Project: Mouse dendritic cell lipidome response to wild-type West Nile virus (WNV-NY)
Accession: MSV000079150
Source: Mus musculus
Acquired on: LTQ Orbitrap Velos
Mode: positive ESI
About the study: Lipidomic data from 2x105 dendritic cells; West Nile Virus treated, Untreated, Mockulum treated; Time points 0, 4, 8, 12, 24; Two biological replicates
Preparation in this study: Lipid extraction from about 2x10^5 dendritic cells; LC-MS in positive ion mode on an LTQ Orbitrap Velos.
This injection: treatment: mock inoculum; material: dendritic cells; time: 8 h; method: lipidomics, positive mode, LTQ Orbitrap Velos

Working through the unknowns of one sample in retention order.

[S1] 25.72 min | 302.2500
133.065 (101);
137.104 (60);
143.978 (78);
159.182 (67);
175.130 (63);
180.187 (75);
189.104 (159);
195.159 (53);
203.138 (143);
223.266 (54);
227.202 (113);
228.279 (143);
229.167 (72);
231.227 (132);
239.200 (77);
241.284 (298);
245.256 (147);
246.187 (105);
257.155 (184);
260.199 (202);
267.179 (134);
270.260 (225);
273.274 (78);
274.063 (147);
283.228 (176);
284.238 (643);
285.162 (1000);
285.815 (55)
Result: Best ion formula, uncertain: C20H32NO+.

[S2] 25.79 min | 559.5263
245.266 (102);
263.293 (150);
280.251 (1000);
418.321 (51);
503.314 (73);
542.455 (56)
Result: Best ion formula, uncertain: C36H67N2O2+. This scan alone may not settle the call.

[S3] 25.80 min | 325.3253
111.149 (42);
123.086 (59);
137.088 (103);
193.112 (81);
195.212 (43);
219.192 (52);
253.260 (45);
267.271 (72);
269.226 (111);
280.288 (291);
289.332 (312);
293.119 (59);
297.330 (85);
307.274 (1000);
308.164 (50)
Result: Best ion formula, uncertain: C20H41N2O+. This scan alone may not settle the call. Much of the strong signal is not assigned to this ion.

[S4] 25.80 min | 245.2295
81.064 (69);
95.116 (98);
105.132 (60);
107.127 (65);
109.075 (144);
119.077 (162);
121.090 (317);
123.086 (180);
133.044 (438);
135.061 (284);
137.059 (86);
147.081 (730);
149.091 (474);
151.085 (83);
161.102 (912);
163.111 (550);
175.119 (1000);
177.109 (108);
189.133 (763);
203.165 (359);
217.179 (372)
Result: Best ion formula, uncertain: C18H29+. This scan alone may not settle the call. Much of the strong signal is not assigned to this ion.

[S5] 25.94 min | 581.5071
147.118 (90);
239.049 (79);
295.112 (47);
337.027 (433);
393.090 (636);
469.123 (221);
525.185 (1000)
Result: Ion formula C36H66N2NaO2+; adduct and structure open. This ion alone may not settle the call. Much of the strong signal is not assigned to this ion.

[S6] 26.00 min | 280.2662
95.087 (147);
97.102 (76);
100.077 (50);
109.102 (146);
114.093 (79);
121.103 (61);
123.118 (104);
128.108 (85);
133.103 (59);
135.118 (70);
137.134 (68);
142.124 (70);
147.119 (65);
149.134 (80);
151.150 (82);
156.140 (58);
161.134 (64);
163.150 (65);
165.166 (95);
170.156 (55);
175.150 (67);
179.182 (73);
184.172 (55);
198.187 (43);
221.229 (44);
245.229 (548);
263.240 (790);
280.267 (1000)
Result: A weak lead: FA 18:2 amide, C18H33NO, [M+H]+. (p = 0.65).
Annotated peaks: 95.087 = C7H11+ loss of C11H23NO; 97.102 = C7H13+ loss of C11H21NO; 100.077 = C5H10NO+ loss of C13H24; 109.102 = C8H13+ loss of C10H21NO; 114.093 = C6H12NO+ loss of C12H22; 121.103 = C9H13+ loss of C9H21NO; 123.118 = C9H15+ loss of C9H19NO; 128.108 = C7H14NO+ loss of C11H20; 133.103 = C10H13+ loss of C8H21NO; 135.118 = C10H15+ loss of C8H19NO; 137.134 = C10H17+ loss of C8H17NO; 142.124 = C8H16NO+ loss of C10H18; 147.119 = C11H15+ loss of C7H19NO; 149.134 = C11H17+ loss of C7H17NO; 151.150 = C11H19+ loss of C7H15NO; 156.140 = C9H18NO+ loss of C9H16; 163.150 = C12H19+ loss of C6H15NO; 165.166 = C12H21+ loss of C6H13NO; 170.156 = C10H20NO+ loss of C8H14; 179.182 = C13H23+ loss of C5H11NO; 184.172 = C11H22NO+ loss of C7H12; 198.187 = C12H24NO+ loss of C6H10; 221.229 = C16H29+ loss of C2H5NO; 245.229 = C18H29+ loss of H2O + NH3; 263.240 = C18H31O+ loss of NH3; 280.267 = precursor

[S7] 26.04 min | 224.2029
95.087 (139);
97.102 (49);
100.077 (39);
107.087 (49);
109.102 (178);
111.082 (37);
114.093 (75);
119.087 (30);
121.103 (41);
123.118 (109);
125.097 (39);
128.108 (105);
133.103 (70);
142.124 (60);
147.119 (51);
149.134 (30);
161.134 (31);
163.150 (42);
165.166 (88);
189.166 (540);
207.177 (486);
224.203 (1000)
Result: A weak lead: FA 14:2 amide, C14H25NO, [M+H]+. (p = 0.75).
Annotated peaks: 95.087 = C7H11+ loss of C7H15NO; 97.102 = C7H13+ loss of C7H13NO; 100.077 = C5H10NO+ loss of C9H16; 107.087 = C8H11+ loss of C6H15NO; 109.102 = C8H13+ loss of C6H13NO; 111.082 = C7H11O+ loss of C7H15N; 114.093 = C6H12NO+ loss of C8H14; 119.087 = C9H11+ loss of C5H15NO; 121.103 = C9H13+ loss of C5H13NO; 123.118 = C9H15+ loss of C5H11NO; 125.097 = C8H13O+ loss of C6H13N; 128.108 = C7H14NO+ loss of C7H12; 142.124 = C8H16NO+ loss of C6H10; 147.119 = C11H15+ loss of C3H11NO; 149.134 = C11H17+ loss of C3H9NO; 161.134 = C12H17+ loss of C2H9NO; 163.150 = C12H19+ loss of C2H7NO; 165.166 = C12H21+ loss of C2H5NO; 189.166 = C14H21+ loss of H2O + NH3; 207.177 = C14H23O+ loss of NH3; 224.203 = precursor

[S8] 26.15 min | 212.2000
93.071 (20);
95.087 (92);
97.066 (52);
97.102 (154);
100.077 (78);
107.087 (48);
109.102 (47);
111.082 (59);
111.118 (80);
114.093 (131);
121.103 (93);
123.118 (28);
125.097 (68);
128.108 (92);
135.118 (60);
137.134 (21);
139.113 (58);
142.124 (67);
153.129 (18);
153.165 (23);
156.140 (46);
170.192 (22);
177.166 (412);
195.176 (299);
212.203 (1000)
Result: Likely formula C13H25NO ([M+H]+, ion C13H26NO+). (p = 0.86).
Annotated peaks: 93.071 = C7H9+ loss of C6H17NO; 95.087 = C7H11+ loss of C6H15NO; 97.066 = C6H9O+ loss of C7H17N; 97.102 = C7H13+ loss of C6H13NO; 100.077 = C5H10NO+ loss of C8H16; 107.087 = C8H11+ loss of C5H15NO; 109.102 = C8H13+ loss of C5H13NO; 111.082 = C7H11O+ loss of C6H15N; 111.118 = C8H15+ loss of C5H11NO; 114.093 = C6H12NO+ loss of C7H14; 123.118 = C9H15+ loss of C4H11NO; 125.097 = C8H13O+ loss of C5H13N; 128.108 = C7H14NO+ loss of C6H12; 135.118 = C10H15+ loss of C3H11NO; 137.134 = C10H17+ loss of C3H9NO; 139.113 = C9H15O+ loss of C4H11N; 142.124 = C8H16NO+ loss of C5H10; 153.129 = C10H17O+ loss of C3H9N; 153.165 = C11H21+ loss of C2H5NO; 156.140 = C9H18NO+ loss of C4H8; 170.192 = C11H24N+ loss of C2H2O; 177.166 = C13H21+ loss of H2O + NH3; 195.176 = C13H23O+ loss of NH3; 212.203 = precursor
